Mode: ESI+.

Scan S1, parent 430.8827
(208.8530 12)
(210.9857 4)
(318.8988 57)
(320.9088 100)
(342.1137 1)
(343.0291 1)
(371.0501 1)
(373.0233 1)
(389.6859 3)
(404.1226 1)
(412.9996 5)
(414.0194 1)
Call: Reads as inorganic or metal-containing ion. This scan alone may not settle the call. RT 2.1 min.

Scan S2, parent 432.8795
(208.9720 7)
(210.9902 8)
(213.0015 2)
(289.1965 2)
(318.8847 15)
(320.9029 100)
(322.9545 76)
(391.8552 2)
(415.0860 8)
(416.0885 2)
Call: Reads as inorganic or metal-containing ion. RT 2.1 min.

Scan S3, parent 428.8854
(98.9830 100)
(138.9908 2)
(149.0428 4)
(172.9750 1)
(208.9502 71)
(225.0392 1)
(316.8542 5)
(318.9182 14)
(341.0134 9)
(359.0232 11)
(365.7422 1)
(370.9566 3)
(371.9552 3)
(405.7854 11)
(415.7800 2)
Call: Reads as inorganic or metal-containing ion. RT 2.1 min.

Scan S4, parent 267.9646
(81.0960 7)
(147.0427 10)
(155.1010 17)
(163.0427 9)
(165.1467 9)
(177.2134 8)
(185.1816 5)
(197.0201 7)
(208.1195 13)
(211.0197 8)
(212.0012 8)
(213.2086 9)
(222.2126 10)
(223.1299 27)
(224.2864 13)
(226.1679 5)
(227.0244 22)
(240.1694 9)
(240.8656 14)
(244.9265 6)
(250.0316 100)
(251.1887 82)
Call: Reads as inorganic or metal-containing ion. This scan alone may not settle the call. RT 2.3 min.

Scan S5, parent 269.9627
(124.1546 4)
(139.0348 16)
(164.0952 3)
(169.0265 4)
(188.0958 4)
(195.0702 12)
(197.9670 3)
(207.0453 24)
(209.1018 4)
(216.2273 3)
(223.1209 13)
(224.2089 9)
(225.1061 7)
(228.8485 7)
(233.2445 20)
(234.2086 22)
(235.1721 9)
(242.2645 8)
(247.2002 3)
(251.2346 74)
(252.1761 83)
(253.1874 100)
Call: Reads as inorganic or metal-containing ion. This scan alone may not settle the call. RT 2.3 min.

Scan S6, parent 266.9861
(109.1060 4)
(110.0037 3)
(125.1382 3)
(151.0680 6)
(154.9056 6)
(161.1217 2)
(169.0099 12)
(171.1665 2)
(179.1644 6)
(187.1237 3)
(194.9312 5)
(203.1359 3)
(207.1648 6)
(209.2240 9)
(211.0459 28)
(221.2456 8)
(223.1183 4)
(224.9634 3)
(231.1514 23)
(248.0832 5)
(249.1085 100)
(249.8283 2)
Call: Reads as inorganic or metal-containing ion. This scan alone may not settle the call. RT 2.4 min.

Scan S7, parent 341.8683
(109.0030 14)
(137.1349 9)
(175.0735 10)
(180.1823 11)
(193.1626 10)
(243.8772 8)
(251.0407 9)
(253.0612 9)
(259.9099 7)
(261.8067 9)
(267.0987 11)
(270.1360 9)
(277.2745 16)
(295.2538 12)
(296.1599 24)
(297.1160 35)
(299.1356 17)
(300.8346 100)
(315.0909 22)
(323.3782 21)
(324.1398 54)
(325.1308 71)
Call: Reads as inorganic or metal-containing ion. This scan alone may not settle the call. RT 2.5 min.

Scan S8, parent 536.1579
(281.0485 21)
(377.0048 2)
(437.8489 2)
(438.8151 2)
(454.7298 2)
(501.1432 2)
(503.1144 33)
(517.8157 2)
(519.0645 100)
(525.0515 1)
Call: Reads as siloxane background ion. This scan alone may not settle the call. RT 2.6 min.

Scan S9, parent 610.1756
(102.1247 2)
(114.0896 6)
(149.0425 46)
(167.0524 6)
(221.0809 50) "C12H13O4+"
(225.0392 6) "C10H9O6+"
(229.8212 3)
(239.0916 23) "C12H15O5+"
(266.9953 13)
(268.9718 4)
(281.0472 30)
(285.0056 85)
(299.0576 35)
(344.9713 9)
(355.0649 100) "C15H15O10+"
(400.9764 19)
(415.0311 4)
(418.9886 13)
(455.6941 3)
(560.0346 3)
(569.7814 2)
Call: Best ion formula, uncertain: C27H32NO15+. This scan alone may not settle the call. RT 2.6 min.

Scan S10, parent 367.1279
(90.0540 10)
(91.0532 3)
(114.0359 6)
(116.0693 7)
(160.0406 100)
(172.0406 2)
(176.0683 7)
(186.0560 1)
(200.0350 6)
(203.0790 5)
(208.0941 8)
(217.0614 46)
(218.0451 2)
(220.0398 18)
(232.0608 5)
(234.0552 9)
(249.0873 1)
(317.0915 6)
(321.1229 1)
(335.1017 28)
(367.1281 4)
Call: Neutral losses: CH4O to 335.1017. Tentative formulas, best first: C12H23N4O7S+ (score 0.15, explains 91%). RT 2.6 min.

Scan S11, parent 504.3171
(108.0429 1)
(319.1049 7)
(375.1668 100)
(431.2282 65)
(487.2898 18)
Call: Neutral losses: NH3 to 487.2898. Tentative formulas, best first: C26H50NO4S2+ (score 0.25, explains 96%). RT 2.7 min.

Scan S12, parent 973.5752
(262.9641 3)
(319.1026 10) "C13H19O9+"
(375.1212 57)
(431.1803 43)
(486.1213 2)
(487.2626 100)
(488.5446 2)
Call: Best ion formula, uncertain: C54H82N2NaO12+. This scan alone may not settle the call. RT 2.8 min.

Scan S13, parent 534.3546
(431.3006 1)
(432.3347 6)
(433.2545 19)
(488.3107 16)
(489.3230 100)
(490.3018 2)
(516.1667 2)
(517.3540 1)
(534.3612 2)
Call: Neutral losses: C2H6O to 488.3107. Tentative formulas, best first: C29H48N3O6+ (score 0.16, explains 74%). RT 2.8 min.

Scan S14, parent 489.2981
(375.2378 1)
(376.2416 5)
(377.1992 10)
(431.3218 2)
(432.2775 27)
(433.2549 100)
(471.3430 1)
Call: Tentative formulas, best first: C32H41O4+ (score 0.08, explains 51%). RT 2.9 min.

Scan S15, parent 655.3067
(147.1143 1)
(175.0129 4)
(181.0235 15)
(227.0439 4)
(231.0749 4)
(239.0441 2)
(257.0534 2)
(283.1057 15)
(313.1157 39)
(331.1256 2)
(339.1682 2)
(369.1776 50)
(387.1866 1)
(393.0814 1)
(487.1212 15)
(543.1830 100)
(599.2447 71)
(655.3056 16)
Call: Neutral losses: C4H8 to 599.2447. Tentative formulas, best first: C31H47N2O13+ (score 0.11, explains 98%). RT 3.0 min.

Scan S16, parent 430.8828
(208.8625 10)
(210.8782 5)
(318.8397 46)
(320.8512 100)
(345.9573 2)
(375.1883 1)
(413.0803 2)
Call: Reads as inorganic or metal-containing ion. RT 3.4 min.

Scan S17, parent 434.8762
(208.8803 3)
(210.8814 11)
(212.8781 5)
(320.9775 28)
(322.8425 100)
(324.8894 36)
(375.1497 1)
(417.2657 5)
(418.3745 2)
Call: Reads as inorganic or metal-containing ion. RT 3.6 min.

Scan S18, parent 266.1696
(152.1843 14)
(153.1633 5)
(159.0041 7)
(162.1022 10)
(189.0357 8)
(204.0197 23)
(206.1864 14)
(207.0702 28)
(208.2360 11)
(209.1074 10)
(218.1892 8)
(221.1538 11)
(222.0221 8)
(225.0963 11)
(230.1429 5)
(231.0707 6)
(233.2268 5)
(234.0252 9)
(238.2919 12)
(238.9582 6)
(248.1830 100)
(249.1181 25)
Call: Fragments with one fitting formula: 162.1022 C9H12N3+, 153.1633 C11H21+. RT 3.9 min.

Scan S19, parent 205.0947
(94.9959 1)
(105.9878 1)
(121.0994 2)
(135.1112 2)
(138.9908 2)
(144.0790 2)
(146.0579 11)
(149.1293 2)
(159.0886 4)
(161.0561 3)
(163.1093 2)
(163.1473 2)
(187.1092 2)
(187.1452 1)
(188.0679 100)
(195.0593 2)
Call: Neutral losses: NH3 to 188.0679. Tentative formulas, best first: C9H12F3N2+ (score 0.35, explains 31%); C9H14N2NaO2+ (score 0.25, explains 56%). RT 4.0 min.

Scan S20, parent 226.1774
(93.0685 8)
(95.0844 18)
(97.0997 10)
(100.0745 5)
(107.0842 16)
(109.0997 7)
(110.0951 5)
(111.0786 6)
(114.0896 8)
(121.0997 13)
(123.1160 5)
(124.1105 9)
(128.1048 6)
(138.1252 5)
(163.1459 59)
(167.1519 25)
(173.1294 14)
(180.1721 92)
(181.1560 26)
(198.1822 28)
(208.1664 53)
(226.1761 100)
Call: Neutral losses: H2O to 208.1664, CO to 198.1822, CH3NO to 181.1560, CH2O2 to 180.1721. Fragments with one fitting formula: 123.1160 C9H15+. RT 4.0 min.

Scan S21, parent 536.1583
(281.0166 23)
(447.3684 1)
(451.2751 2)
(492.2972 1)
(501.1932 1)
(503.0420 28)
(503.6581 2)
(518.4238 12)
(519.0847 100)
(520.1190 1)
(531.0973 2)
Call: Reads as siloxane background ion. This scan alone may not settle the call. RT 4.1 min.

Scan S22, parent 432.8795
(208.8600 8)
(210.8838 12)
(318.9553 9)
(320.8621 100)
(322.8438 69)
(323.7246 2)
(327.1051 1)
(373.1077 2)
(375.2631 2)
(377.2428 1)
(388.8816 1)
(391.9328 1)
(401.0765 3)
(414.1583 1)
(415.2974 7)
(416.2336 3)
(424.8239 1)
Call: Reads as inorganic or metal-containing ion. This scan alone may not settle the call. RT 4.2 min.

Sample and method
Source: Homo sapiens
Mass spectrometer: LTQ Orbitrap Velos
Preparation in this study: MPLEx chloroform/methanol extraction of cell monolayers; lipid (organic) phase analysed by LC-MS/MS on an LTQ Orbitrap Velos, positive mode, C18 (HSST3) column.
Material: cultured lung cells, lipid extract
Treatment: pandemic H1N1 influenza virus (Cal04)
Method: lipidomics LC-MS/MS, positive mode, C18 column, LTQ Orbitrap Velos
Time: 36 h
Strain: Calu-3
Extract: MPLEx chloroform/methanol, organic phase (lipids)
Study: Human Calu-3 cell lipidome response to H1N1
